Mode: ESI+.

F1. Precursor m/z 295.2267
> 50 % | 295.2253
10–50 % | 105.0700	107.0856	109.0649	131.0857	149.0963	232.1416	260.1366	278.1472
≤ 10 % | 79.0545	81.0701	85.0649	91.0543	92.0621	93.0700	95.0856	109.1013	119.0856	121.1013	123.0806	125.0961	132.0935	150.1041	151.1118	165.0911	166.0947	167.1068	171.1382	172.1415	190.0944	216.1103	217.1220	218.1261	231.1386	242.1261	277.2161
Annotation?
Mass differences fit H2O to 277.2161. Candidate ion formulas, none certain: C18H31O3+, score 0.74. If C18H31O3+: main product ions: 277.2161 C18H29O2+, 171.1382 C10H19O2+, 167.1068 C10H15O2+, 165.0911 C10H13O2+, 151.1118 C10H15O+, 149.0963 C10H13O+, 131.0857 C10H11+, 125.0961 C8H13O+, 123.0806 C8H11O+, 121.1013 C9H13+, 119.0856 C9H11+, 109.1013 C8H13+, 109.0649 C7H9O+, 107.0856 C8H11+, 105.0700 C8H9+, 95.0856 C7H11+, 93.0700 C7H9+, 91.0543 C7H7+, 85.0649 C5H9O+, 81.0701 C6H9+, 79.0545 C6H7+. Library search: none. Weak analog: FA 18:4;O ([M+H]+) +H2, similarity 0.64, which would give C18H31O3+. Observed at 9.2 min.

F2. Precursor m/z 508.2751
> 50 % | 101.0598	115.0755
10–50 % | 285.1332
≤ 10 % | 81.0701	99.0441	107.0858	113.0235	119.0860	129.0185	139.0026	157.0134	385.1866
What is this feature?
C23H42NO11+; most likely C23H38O11 as [M+NH4]+. No structure assigned. Observed at 9.6 min.
Annotated peaks: 101.0598 C5H9O2+; 115.0755 C6H11O2+; 129.0185 C5H5O4+; 157.0134 C6H5O5+; 285.1332 C14H21O6+

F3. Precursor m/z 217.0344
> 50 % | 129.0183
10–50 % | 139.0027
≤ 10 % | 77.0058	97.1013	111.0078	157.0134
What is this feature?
C8H9O7+; most likely C8H8O7 as [M+H]+. No structure assigned. Observed at 9.7 min.
Candidates for C8H10O8 [M+H-H2O]+, with the chance of each: Acetyl citrate, CC(=O)OC(=O)CC(O)(CC(=O)O)C(=O)O (0.10); Citric acid acetate, CC(=O)OC(CC(=O)O)(CC(=O)O)C(=O)O (0.04); 3-acetyloxycarbonyl-3-hydroxypentanedioic acid, CC(=O)OC(=O)C(O)(CC(=O)O)CC(=O)O (0.03); not listed (0.83)
Annotated peaks: 111.0078 C5H3O3+; 129.0183 C5H5O4+; 157.0134 C6H5O5+

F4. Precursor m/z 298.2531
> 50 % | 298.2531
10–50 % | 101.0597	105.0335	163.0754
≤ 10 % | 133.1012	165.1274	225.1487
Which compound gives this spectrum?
Ion formula probably C21H32N+. Possibly formed in the source. Observed at 9.6 min.

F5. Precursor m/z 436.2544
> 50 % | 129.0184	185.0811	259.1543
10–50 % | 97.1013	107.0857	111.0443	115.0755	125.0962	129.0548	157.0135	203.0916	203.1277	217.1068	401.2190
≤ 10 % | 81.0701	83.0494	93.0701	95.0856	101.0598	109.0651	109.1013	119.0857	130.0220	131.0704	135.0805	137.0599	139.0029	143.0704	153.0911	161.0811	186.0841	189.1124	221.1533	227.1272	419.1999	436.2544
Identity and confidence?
Tentatively CCCCOC(=O)COC(=O)CC(O)(CC(=O)OCCCC)C(=O)OCCCC or a related isomer (C20H34O9, [M+NH4]+). Observed at 9.4 min.
Candidates for C20H34O9 [M+NH4]+, with the chance of each: CCCCOC(=O)COC(=O)CC(O)(CC(=O)OCCCC)C(=O)OCCCC (0.14); CCCCOC(=O)COC(=O)C(O)(CC(=O)OCCCC)CC(=O)OCCCC (0.06); not listed (0.80)
Annotated peaks: 81.0701 C6H9+; 83.0494 C5H7O+; 93.0701 C7H9+; 95.0856 C7H11+; 97.1013 C7H13+; 101.0598 C5H9O2+; 107.0857 C8H11+; 109.0651 C7H9O+; 109.1013 C8H13+; 111.0443 C6H7O2+; 115.0755 C6H11O2+; 119.0857 C9H11+; 125.0962 C8H13O+; 129.0184 C5H5O4+; 129.0548 C6H9O3+; 131.0704 C6H11O3+; 135.0805 C9H11O+; 137.0599 C8H9O2+; 143.0704 C7H11O3+; 153.0911 C9H13O2+; 157.0135 C6H5O5+; 161.0811 C7H13O4+; 185.0811 C9H13O4+; 189.1124 C9H17O4+; 203.0916 C9H15O5+; 203.1277 C10H19O4+; 217.1068 C10H17O5+; 221.1533 C14H21O2+; 227.1272 C12H19O4+; 259.1543 C13H23O5+; 436.2544 precursor

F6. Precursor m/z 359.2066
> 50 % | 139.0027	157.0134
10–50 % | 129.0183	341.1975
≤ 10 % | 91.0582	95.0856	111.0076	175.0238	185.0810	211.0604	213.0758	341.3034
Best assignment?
C18H31O7+; most likely C18H30O7 as [M+H]+. No structure assigned. Class: Carboxylic acids and derivatives. Observed at 9.4 min.
Annotated peaks: 111.0076 C5H3O3+; 129.0183 C5H5O4+; 157.0134 C6H5O5+; 185.0810 C9H13O4+; 213.0758 C10H13O5+

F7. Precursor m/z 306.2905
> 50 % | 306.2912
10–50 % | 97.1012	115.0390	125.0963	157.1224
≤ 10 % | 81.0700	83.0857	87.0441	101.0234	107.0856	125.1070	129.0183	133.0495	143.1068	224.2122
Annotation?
Small ions: 125.1070 C7H13N2+, 107.0856 C8H11+, 101.0234 C4H5O3+, 97.1012 C7H13+, 83.0857 C6H11+. No formula scored well. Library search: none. Observed at 9.4 min.

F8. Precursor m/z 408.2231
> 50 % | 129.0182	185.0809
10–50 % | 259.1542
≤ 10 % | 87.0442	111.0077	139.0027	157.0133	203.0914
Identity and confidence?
Tentatively CCCCOC(=O)CC(O)(CC(=O)OCC(=O)OCC)C(=O)OCCCC or a related isomer (C18H30O9, [M+NH4]+). Observed at 9.3 min.
Candidates for C18H30O9 [M+NH4]+, with the chance of each: CCCCOC(=O)CC(O)(CC(=O)OCC(=O)OCC)C(=O)OCCCC (0.09); CCCCOC(=O)CC(O)(CC(=O)OCCCC)C(=O)OCC(=O)OCC (0.07); CCCCOC(=O)CC(O)(CC(=O)OCCCC(=O)O)C(=O)OCCCC (in silico) (0.06); CCCCOC(=O)CC(CC(=O)OCCCC)(OC(=O)OCC)C(=O)OC (0.04); not listed (0.74)
Annotated peaks: 87.0442 C4H7O2+; 111.0077 C5H3O3+; 129.0182 C5H5O4+; 157.0133 C6H5O5+; 185.0809 C9H13O4+; 203.0914 C9H15O5+; 259.1542 C13H23O5+

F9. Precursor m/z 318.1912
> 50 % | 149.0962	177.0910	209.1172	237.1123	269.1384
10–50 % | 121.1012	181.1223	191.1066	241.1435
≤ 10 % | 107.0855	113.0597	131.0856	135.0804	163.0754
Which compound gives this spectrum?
C15H28NO6+; most likely C15H24O6 as [M+NH4]+. No structure assigned. Observed at 9.5 min.
Annotated peaks: 107.0855 C8H11+; 113.0597 C6H9O2+; 121.1012 C9H13+; 135.0804 C9H11O+; 149.0962 C10H13O+; 163.0754 C10H11O2+; 181.1223 C11H17O2+; 191.1066 C12H15O2+; 209.1172 C12H17O3+; 237.1123 C13H17O4+; 241.1435 C13H21O4+; 269.1384 C14H21O5+

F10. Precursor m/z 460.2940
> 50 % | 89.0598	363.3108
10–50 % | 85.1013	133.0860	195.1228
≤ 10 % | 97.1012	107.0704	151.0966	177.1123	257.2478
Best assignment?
[M+NH4]+ of C20H42O8S; probably CCCCCCCCCCCCOCCOCCOCCOCCOS(=O)(=O)O or a near isomer. Observed at 9.2 min.
Candidates for C20H42O8S [M+NH4]+, with the chance of each: CCCCCCCCCCCCOCCOCCOCCOCCOS(=O)(=O)O (0.75); not listed (0.25)
Annotated peaks: 85.1013 C6H13+; 89.0598 C4H9O2+; 107.0704 C4H11O3+; 133.0860 C6H13O3+; 151.0966 C6H15O4+; 177.1123 C8H17O4+; 195.1228 C8H19O5+; 257.2478 C16H33O2+; 363.3108 C20H43O5+

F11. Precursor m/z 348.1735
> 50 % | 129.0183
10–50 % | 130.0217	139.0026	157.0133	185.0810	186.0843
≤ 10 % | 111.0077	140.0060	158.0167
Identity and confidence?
Ion formula probably C16H27O8+. The selected precursor is its M+1 isotope peak. Observed at 9.7 min.

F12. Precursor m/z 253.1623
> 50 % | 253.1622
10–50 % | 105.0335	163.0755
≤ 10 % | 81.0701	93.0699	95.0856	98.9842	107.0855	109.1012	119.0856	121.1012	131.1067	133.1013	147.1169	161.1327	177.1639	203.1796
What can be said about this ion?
Small ions: 147.1169 C11H15+, 121.1012 C9H13+, 109.1012 C8H13+, 107.0855 C8H11+, 95.0856 C7H11+. No formula scored well. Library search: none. Observed at 9.5 min.

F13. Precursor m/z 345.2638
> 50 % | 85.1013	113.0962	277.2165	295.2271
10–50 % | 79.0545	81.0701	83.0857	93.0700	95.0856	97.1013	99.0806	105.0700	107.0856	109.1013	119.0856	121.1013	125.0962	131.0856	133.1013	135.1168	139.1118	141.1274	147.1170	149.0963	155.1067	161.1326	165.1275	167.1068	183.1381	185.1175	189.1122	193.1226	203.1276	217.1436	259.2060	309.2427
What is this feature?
A weak lead: FA 18:1;O3 methyl ester, C19H36O5, [M+H]+. Observed at 9.7 min.
Annotated peaks: 79.0545 C6H7+; 81.0701 C6H9+; 83.0857 C6H11+; 85.1013 C6H13+; 93.0700 C7H9+; 95.0856 C7H11+; 97.1013 C7H13+; 99.0806 C6H11O+; 105.0700 C8H9+; 107.0856 C8H11+; 109.1013 C8H13+; 113.0962 C7H13O+; 119.0856 C9H11+; 121.1013 C9H13+; 125.0962 C8H13O+; 131.0856 C10H11+; 133.1013 C10H13+; 135.1168 C10H15+; 139.1118 C9H15O+; 141.1274 C9H17O+; 147.1170 C11H15+; 149.0963 C10H13O+; 155.1067 C9H15O2+; 161.1326 C12H17+; 165.1275 C11H17O+; 167.1068 C10H15O2+; 183.1381 C11H19O2+; 185.1175 C10H17O3+; 189.1122 C9H17O4+; 203.1276 C10H19O4+; 217.1436 C11H21O4+; 259.2060 C18H27O+; 277.2165 C18H29O2+; 295.2271 C18H31O3+; 309.2427 C19H33O3+

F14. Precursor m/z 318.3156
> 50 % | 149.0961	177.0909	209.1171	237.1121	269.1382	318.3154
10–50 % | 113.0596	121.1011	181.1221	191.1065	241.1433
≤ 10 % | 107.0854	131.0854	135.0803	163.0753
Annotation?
Small ions: 121.1011 C9H13+, 113.0596 C6H9O2+. No formula scored well. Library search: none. Observed at 9.5 min.

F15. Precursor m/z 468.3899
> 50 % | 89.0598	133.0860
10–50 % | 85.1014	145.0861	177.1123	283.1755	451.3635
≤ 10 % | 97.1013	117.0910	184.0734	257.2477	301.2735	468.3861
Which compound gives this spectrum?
C24H54NO7+; most likely C24H50O7 as [M+NH4]+. No structure assigned. Observed at 9.6 min.
Candidates for C24H50O7 [M+NH4]+, with the chance of each: Hexaethylene glycol monododecyl ether, CCCCCCCCCCCCOCCOCCOCCOCCOCCOCCO (0.38); CCCCCCCCCCC(C)OCCOCCOCCOCCOCCOCCO (in silico) (0.05); not listed (0.57)
Annotated peaks: 85.1014 C6H13+; 97.1013 C7H13+; 145.0861 C7H13O3+; 257.2477 C16H33O2+; 283.1755 C12H27O7+; 451.3635 C24H51O7+; 468.3861 precursor

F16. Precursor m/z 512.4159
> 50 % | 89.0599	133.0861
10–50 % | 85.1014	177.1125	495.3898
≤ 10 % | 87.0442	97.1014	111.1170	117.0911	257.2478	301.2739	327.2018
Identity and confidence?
Tentatively Dodecylheptaglycol, CCCCCCCCCCCCOCCOCCOCCOCCOCCOCCOCCO or a related isomer (C26H54O8, [M+NH4]+). Observed at 9.7 min.
Candidates for C26H54O8 [M+NH4]+, with the chance of each: Dodecylheptaglycol, CCCCCCCCCCCCOCCOCCOCCOCCOCCOCCOCCO (0.70); not listed (0.30)
Annotated peaks: 85.1014 C6H13+; 87.0442 C4H7O2+; 89.0599 C4H9O2+; 97.1014 C7H13+; 117.0911 C6H13O2+; 133.0861 C6H13O3+; 177.1125 C8H17O4+; 257.2478 C16H33O2+; 327.2018 C14H31O8+; 495.3898 C26H55O8+

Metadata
Source given for the study: environmental samples
Acquired on: Q Exactive
Preparation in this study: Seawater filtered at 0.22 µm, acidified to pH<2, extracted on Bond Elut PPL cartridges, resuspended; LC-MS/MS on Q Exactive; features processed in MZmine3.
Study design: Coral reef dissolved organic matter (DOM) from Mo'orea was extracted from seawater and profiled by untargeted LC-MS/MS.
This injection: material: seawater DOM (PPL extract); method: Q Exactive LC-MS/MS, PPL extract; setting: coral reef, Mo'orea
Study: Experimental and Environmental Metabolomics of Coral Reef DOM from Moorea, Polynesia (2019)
